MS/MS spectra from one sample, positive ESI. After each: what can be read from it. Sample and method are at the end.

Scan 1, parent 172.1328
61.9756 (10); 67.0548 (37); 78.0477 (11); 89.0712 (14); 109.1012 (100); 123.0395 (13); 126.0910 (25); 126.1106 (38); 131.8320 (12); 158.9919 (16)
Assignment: Small ions: 109.1012 C8H13+, 67.0548 C5H7+. The spectrum may be mixed. Observed at 792 s. Energy setting: 35.

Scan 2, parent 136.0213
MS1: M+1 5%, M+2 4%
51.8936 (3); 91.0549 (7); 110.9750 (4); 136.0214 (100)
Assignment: Best ion formula, uncertain: C7H6NS+. Observed at 868 s. Energy setting: 35.

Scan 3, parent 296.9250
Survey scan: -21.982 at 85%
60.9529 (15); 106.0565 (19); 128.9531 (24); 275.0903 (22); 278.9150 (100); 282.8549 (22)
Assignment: Likely inorganic or metal-containing ion. Observed at 844 s. Energy setting: 35.

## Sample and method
Source: Mus musculus
Mass spectrometer: Thermo Q Exactive Orbitrap
Preparation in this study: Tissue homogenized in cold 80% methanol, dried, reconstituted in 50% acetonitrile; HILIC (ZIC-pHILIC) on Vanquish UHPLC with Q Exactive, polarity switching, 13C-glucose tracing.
Run details: method: HILIC, polarity switching, 13C-glucose tracing; genotype: wild type; material: placenta; chromatography: HILIC; SeQuant ZIC-HILIC (150 x 2.1mm,5um)
Title: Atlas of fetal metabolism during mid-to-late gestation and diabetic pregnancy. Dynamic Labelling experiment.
